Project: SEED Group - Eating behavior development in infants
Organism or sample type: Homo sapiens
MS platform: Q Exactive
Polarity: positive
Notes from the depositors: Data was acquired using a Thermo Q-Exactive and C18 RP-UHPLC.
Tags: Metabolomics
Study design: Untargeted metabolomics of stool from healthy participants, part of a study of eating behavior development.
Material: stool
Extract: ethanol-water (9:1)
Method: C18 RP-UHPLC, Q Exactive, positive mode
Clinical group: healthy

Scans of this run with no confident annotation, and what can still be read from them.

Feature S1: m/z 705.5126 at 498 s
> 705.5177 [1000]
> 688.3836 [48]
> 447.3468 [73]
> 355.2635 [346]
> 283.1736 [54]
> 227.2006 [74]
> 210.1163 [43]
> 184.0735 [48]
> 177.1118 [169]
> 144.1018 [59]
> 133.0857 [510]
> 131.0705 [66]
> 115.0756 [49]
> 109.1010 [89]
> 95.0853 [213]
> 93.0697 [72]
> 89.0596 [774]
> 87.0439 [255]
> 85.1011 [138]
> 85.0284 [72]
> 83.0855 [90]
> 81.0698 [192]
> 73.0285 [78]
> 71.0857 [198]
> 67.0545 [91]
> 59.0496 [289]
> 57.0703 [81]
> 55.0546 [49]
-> Tentative formulas, best first: C38H73O11+ 0.61. The first would be C38H72O11 as [M+H]+. If C38H73O11+: fragment formulas: 355.2635 C24H35O2+, 283.1736 C12H27O7+, 227.2006 C14H27O2+, 131.0705 C6H11O3+, 115.0756 C6H11O2+, 109.1010 C8H13+, 95.0853 C7H11+, 93.0697 C7H9+, 87.0439 C4H7O2+, 85.1011 C6H13+, 85.0284 C4H5O2+, 83.0855 C6H11+, 81.0698 C6H9+, 73.0285 C3H5O2+, 71.0857 C5H11+, 67.0545 C5H7+, 59.0496 C3H7O+, 57.0703 C4H9+, 55.0546 C4H7+.

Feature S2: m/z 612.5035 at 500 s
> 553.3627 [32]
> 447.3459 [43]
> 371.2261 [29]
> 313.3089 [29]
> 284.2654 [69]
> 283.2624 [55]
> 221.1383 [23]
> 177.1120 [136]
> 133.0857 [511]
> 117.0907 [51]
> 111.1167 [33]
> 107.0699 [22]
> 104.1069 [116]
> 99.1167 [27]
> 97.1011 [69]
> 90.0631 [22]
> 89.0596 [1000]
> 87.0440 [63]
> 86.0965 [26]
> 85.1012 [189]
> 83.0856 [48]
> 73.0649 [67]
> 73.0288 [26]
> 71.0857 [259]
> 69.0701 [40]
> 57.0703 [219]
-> [M+NH4]+ of C32H66O9; a weak lead is CCCCCCCCCCCCCCCCOCCOCCOCCOCCOCCOCCOCCOCCO or something close to it. Estimated probability 0.68.
Annotated peaks: 57.0703: C4H9+ | 71.0857: C5H11+ | 73.0649: C4H9O+ | 83.0856: C6H11+ | 85.1012: C6H13+ | 87.0440: C4H7O2+ | 97.1011: C7H13+ | 117.0907: C6H13O2+ | 283.2624: C18H35O2+
Candidates for C32H66O9 [M+NH4]+, with the chance of each: CCCCCCCCCCCCCCCCOCCOCCOCCOCCOCCOCCOCCOCCO 0.68 | not listed 0.32

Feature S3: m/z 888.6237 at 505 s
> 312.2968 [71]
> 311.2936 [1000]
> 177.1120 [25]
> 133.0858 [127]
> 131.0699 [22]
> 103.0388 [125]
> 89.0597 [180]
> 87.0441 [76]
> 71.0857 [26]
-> [M+NH4]+ of C44H86O16; a weak lead is CCCCCCCCCCCCCCCCCC(=O)OCCOCCOCCOCCOCCOCCOCCOCCOCCOCCOCCOCCOCC(=O)O or something close to it. Estimated probability 0.68.
Annotated peaks: 87.0441: C4H7O2+ | 89.0597: C4H9O2+ | 103.0388: C4H7O3+ | 311.2936: C20H39O2+
Candidates for C44H86O16 [M+NH4]+, with the chance of each: CCCCCCCCCCCCCCCCCC(=O)OCCOCCOCCOCCOCCOCCOCCOCCOCCOCCOCCOCCOCC(=O)O 0.68 | not listed 0.32

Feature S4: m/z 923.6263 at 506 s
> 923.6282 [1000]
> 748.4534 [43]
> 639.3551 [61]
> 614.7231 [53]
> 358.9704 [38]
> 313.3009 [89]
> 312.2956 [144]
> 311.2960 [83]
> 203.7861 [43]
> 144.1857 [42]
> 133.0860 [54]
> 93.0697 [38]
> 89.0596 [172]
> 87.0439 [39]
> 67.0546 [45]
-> [M+Na]+ of C46H92O16; a weak lead is CCCCCCCCCCCCCCCCCC(=O)OCCOCCOCCOCCOCCOCCOCCOCCOCCOCCOCCOCCOCCOCCO or something close to it. Estimated probability 0.52.
Annotated peaks: 67.0546: C5H7+ | 87.0439: C4H7O2+ | 89.0596: C4H9O2+ | 93.0697: C7H9+ | 311.2960: C20H39O2+ | 639.3551: C28H56NaO14+ | 923.6282: precursor
Candidates for C46H92O16 [M+Na]+, with the chance of each: CCCCCCCCCCCCCCCCCC(=O)OCCOCCOCCOCCOCCOCCOCCOCCOCCOCCOCCOCCOCCOCCO 0.52 | not listed 0.48

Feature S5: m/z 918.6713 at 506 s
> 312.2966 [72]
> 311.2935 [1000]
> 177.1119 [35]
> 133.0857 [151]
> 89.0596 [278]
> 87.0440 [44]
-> Likely CCCCCCCCCCCCCCCCCC(=O)OCCOCCOCCOCCOCCOCCOCCOCCOCCOCCOCCOCCOCCOCCO or a close isomer (C46H92O16, [M+NH4]+). Class: Fatty Acyls. Estimated probability 0.70.
Annotated peaks: 87.0440: C4H7O2+ | 89.0596: C4H9O2+ | 311.2935: C20H39O2+
Candidates for C46H92O16 [M+NH4]+, with the chance of each: CCCCCCCCCCCCCCCCCC(=O)OCCOCCOCCOCCOCCOCCOCCOCCOCCOCCOCCOCCOCCOCCO 0.70 | not listed 0.30

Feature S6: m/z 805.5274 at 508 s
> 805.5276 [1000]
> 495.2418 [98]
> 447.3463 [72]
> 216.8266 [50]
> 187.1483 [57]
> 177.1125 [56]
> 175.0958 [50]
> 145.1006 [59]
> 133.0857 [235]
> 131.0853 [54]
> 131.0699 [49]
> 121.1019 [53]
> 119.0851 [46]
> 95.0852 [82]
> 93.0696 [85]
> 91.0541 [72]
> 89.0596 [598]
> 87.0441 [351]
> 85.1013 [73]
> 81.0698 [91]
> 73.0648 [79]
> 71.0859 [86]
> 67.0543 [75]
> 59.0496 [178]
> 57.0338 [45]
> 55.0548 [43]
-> Likely formula C40H78O14 ([M+Na]+, ion C40H78NaO14+). A better scan would help confirm this. Estimated probability 0.85.
Annotated peaks: 55.0548: C4H7+ | 57.0338: C3H5O+ | 59.0496: C3H7O+ | 67.0543: C5H7+ | 71.0859: C5H11+ | 73.0648: C4H9O+ | 81.0698: C6H9+ | 85.1013: C6H13+ | 87.0441: C4H7O2+ | 89.0596: C4H9O2+ | 91.0541: C7H7+ | 93.0696: C7H9+ | 95.0852: C7H11+ | 119.0851: C9H11+ | 121.1019: C9H13+ | 131.0699: C6H11O3+ | 131.0853: C10H11+ | 145.1006: C11H13+ | 175.0958: C8H15O4+ | 177.1125: C8H17O4+ | 187.1483: C14H19+ | 447.3463: C26H48NaO4+ | 805.5276: precursor
Candidates for C40H78O14 [M+Na]+, with the chance of each: CCCCCCCCCCCCCCCCCC(=O)OCCOCCOCCOCCOCCOCCOCCOCCOCCOCCOCC(=O)O 0.39 | not listed 0.61

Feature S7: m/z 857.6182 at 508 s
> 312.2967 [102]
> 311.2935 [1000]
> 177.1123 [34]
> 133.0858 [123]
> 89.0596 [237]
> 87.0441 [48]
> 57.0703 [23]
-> Tentative composition C44H89O15+. Estimated probability 0.73.
Annotated peaks: 87.0441: C4H7O2+ | 89.0596: C4H9O2+ | 311.2935: C20H39O2+

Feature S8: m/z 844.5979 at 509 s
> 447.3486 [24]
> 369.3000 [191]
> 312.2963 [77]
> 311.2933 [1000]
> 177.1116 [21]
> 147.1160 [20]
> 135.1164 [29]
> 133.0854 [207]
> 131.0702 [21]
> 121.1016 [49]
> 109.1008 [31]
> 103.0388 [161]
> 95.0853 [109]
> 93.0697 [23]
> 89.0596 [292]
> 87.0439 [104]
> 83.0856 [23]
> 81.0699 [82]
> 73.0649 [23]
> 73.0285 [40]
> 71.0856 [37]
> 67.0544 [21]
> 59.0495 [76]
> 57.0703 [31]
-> [M+NH4]+ of C42H82O15; a weak lead is CCCCCCCCCCCCCCCCCC(=O)OCCOCCOCCOCCOCCOCCOCCOCCOCCOCCOCCOCC(=O)O or something close to it. Class: Carboxylic acids and derivatives. Estimated probability 0.66.
Annotated peaks: 59.0495: C3H7O+ | 73.0285: C3H5O2+ | 81.0699: C6H9+ | 87.0439: C4H7O2+ | 89.0596: C4H9O2+ | 95.0853: C7H11+ | 103.0388: C4H7O3+ | 121.1016: C9H13+ | 311.2933: C20H39O2+ | 369.3000: C22H41O4+
Candidates for C42H82O15 [M+NH4]+, with the chance of each: CCCCCCCCCCCCCCCCCC(=O)OCCOCCOCCOCCOCCOCCOCCOCCOCCOCCOCCOCC(=O)O 0.66 | not listed 0.34

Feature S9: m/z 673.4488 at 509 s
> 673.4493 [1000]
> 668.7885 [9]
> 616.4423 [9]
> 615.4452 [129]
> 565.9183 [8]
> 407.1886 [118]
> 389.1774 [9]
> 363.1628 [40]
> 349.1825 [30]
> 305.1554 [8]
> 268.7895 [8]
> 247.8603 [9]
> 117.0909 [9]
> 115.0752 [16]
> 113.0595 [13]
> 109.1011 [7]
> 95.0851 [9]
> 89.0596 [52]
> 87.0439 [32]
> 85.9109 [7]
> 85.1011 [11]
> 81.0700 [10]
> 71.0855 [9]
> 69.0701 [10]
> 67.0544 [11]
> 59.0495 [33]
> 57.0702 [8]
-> [M+Na]+ of C34H66O11; a weak lead is CCCCCCCCCCCCCCCCCC(=O)OCCOCCOCCOCCOCCOCCOCCOCC(=O)O or something close to it. Estimated probability 0.60.
Annotated peaks: 57.0702: C4H9+ | 59.0495: C3H7O+ | 67.0544: C5H7+ | 69.0701: C5H9+ | 71.0855: C5H11+ | 81.0700: C6H9+ | 85.1011: C6H13+ | 87.0439: C4H7O2+ | 89.0596: C4H9O2+ | 95.0851: C7H11+ | 109.1011: C8H13+ | 113.0595: C6H9O2+ | 115.0752: C6H11O2+ | 117.0909: C6H13O2+ | 305.1554: C12H26NaO7+ | 349.1825: C14H30NaO8+ | 389.1774: C16H30NaO9+ | 673.4493: precursor
Candidates for C34H66O11 [M+Na]+, with the chance of each: CCCCCCCCCCCCCCCCCC(=O)OCCOCCOCCOCCOCCOCCOCCOCC(=O)O 0.60 | not listed 0.40

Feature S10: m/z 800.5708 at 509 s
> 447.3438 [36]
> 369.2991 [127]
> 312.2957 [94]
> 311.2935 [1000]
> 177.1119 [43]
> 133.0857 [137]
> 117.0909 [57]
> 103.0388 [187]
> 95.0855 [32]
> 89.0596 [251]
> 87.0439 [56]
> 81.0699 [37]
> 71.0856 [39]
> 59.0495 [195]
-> Likely CCCCCCCCCCCCCCCCCC(=O)OCCOCCOCCOCCOCCOCCOCCOCCOCCOCCOCC(=O)O or a close isomer (C40H78O14, [M+NH4]+). Class: Carboxylic acids and derivatives. Estimated probability 0.73.
Annotated peaks: 59.0495: C3H7O+ | 87.0439: C4H7O2+ | 89.0596: C4H9O2+ | 103.0388: C4H7O3+ | 117.0909: C6H13O2+ | 177.1119: C8H17O4+ | 311.2935: C20H39O2+ | 369.2991: C22H41O4+
Candidates for C40H78O14 [M+NH4]+, with the chance of each: CCCCCCCCCCCCCCCCCC(=O)OCCOCCOCCOCCOCCOCCOCCOCCOCCOCCOCC(=O)O 0.73 | not listed 0.27

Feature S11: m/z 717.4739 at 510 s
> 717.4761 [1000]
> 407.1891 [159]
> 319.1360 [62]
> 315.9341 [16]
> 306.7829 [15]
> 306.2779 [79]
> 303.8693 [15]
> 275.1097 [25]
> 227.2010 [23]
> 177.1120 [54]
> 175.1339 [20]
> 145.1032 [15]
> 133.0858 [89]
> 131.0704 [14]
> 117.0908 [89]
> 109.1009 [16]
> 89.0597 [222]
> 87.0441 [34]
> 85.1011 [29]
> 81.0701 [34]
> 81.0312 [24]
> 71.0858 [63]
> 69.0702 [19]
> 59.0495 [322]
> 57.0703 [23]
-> [M+Na]+ of C36H70O12; a weak lead is CCCCCCCCCCCCCCCCCC(=O)OCCOCCOCCOCCOCCOCCOCCOCCOCC(=O)O or something close to it. Estimated probability 0.67.
Annotated peaks: 57.0703: C4H9+ | 59.0495: C3H7O+ | 69.0702: C5H9+ | 71.0858: C5H11+ | 81.0312: C3H6NaO+ | 81.0701: C6H9+ | 85.1011: C6H13+ | 87.0441: C4H7O2+ | 89.0597: C4H9O2+ | 109.1009: C8H13+ | 117.0908: C6H13O2+ | 131.0704: C6H11O3+ | 177.1120: C8H17O4+ | 227.2010: C14H27O2+ | 275.1097: C10H20NaO7+ | 319.1360: C12H24NaO8+ | 717.4761: precursor
Candidates for C36H70O12 [M+Na]+, with the chance of each: CCCCCCCCCCCCCCCCCC(=O)OCCOCCOCCOCCOCCOCCOCCOCCOCC(=O)O 0.67 | not listed 0.33

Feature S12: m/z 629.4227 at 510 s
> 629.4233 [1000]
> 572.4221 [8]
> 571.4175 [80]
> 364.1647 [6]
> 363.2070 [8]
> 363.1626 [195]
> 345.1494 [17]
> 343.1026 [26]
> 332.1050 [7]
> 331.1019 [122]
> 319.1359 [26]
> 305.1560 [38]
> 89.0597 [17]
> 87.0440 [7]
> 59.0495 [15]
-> Likely CCCCCCCCCCCCCCCCCC(=O)OCCOCCOCCOCCOCCOCCOCC(=O)O or a close isomer (C32H62O10, [M+Na]+). Estimated probability 0.73.
Annotated peaks: 59.0495: C3H7O+ | 89.0597: C4H9O2+ | 305.1560: C12H26NaO7+ | 319.1359: C12H24NaO8+ | 363.1626: C14H28NaO9+ | 629.4233: precursor
Candidates for C32H62O10 [M+Na]+, with the chance of each: CCCCCCCCCCCCCCCCCC(=O)OCCOCCOCCOCCOCCOCCOCC(=O)O 0.73 | not listed 0.27

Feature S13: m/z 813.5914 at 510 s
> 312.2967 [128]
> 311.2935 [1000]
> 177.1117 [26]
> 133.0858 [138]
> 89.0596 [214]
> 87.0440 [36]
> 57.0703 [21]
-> [M+H]+ of C42H84O14; a weak lead is CCCCCCCCCCCCCCCCCC(=O)OCCOCCOCCOCCOCCOCCOCCOCCOCCOCCOCCOCCO or something close to it. Class: Fatty Acyls. Estimated probability 0.68.
Annotated peaks: 89.0596: C4H9O2+ | 311.2935: C20H39O2+
Candidates for C42H84O14 [M+H]+, with the chance of each: CCCCCCCCCCCCCCCCCC(=O)OCCOCCOCCOCCOCCOCCOCCOCCOCCOCCOCCOCCO 0.68 | not listed 0.32

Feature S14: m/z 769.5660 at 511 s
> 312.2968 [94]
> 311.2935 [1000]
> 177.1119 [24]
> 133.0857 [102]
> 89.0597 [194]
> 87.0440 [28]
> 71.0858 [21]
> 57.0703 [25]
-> [M+H]+ of C40H80O13; a weak lead is CCCCCCCCCCCCCCCCCC(=O)OCCOCCOCCOCCOCCOCCOCCOCCOCCOCCOCCO or something close to it. Estimated probability 0.67.
Annotated peaks: 89.0597: C4H9O2+ | 311.2935: C20H39O2+
Candidates for C40H80O13 [M+H]+, with the chance of each: CCCCCCCCCCCCCCCCCC(=O)OCCOCCOCCOCCOCCOCCOCCOCCOCCOCCOCCO 0.67 | not listed 0.33

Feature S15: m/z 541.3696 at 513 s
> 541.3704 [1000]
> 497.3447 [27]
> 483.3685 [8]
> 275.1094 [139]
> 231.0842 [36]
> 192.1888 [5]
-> Likely CCCCCCCCCCCCCCCCCC(=O)OCCOCCOCCOCCOCC(=O)O or a close isomer (C28H54O8, [M+Na]+). Class: Carboxylic acids and derivatives. Estimated probability 0.77.
Annotated peaks: 231.0842: C8H16NaO6+ | 275.1094: C10H20NaO7+ | 483.3685: C28H51O6+ (loss of H3NaO2) | 541.3704: precursor
Candidates for C28H54O8 [M+Na]+, with the chance of each: CCCCCCCCCCCCCCCCCC(=O)OCCOCCOCCOCCOCC(=O)O 0.77 | not listed 0.23

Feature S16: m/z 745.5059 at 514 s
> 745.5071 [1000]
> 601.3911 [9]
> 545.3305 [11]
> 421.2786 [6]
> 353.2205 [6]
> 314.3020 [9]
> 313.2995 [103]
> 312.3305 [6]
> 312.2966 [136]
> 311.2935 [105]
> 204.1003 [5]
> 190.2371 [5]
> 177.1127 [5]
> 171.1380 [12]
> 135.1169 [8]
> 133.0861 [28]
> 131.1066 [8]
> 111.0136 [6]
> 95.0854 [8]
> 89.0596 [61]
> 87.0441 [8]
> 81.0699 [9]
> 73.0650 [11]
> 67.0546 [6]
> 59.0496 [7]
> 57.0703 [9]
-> Tentative composition C38H74NaO12+.

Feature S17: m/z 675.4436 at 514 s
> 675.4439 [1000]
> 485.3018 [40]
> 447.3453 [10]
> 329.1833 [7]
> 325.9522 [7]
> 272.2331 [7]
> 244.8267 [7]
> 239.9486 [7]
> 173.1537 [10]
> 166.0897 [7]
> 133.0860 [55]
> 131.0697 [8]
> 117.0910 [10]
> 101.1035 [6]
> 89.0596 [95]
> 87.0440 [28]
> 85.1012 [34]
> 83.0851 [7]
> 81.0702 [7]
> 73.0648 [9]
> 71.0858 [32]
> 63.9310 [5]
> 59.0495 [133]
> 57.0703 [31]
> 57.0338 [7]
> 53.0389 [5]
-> Small ions: 173.1537 C10H21O2+, 117.0910 C6H13O2+, 89.0596 C4H9O2+, 87.0440 C4H7O2+, 85.1012 C6H13+, 81.0702 C6H9+, 71.0858 C5H11+, 59.0495 C3H7O+, 57.0703 C4H9+, 57.0338 C3H5O+. Possible markers: 89.0596 (polyethylene glycol unit).

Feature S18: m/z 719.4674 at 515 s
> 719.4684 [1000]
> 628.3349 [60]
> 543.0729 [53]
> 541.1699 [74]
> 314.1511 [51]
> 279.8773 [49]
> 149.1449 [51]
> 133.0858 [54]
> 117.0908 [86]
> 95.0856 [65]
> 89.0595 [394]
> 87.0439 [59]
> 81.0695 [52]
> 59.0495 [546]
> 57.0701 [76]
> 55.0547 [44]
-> Small ions: 95.0856 C7H11+, 89.0595 C4H9O2+, 87.0439 C4H7O2+, 81.0695 C6H9+, 59.0495 C3H7O+, 57.0701 C4H9+, 55.0547 C4H7+. Possible markers: 89.0595 (polyethylene glycol unit). Tentative formulas, best first: C34H72O13P+ 0.13; C48H63O5+ 0.09.

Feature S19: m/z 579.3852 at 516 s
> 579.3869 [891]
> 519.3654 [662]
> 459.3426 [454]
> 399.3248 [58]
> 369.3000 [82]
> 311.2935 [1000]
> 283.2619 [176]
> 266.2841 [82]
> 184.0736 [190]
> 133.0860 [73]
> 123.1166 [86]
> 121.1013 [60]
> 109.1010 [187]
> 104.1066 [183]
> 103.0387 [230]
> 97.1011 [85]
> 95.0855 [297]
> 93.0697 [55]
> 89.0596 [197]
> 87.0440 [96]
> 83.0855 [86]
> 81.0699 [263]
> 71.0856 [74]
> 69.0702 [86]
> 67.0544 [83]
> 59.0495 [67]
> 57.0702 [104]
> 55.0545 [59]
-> Tentative composition C31H56NaO8+. Estimated probability 0.56.
Annotated peaks: 55.0545: C4H7+ | 57.0702: C4H9+ | 59.0495: C3H7O+ | 67.0544: C5H7+ | 69.0702: C5H9+ | 71.0856: C5H11+ | 81.0699: C6H9+ | 83.0855: C6H11+ | 87.0440: C4H7O2+ | 93.0697: C7H9+ | 95.0855: C7H11+ | 97.1011: C7H13+ | 103.0387: C4H7O3+ | 109.1010: C8H13+ | 121.1013: C9H13+ | 123.1166: C9H15+ | 184.0736: C9H12O4+• | 283.2619: C18H35O2+ | 311.2935: C20H39O2+ | 369.3000: C22H41O4+ | 399.3248: C25H44NaO2+ (loss of C6H12O6) | 459.3426: C27H48NaO4+ (loss of C4H8O4) | 519.3654: C29H52NaO6+ (loss of C2H4O2) | 579.3869: precursor
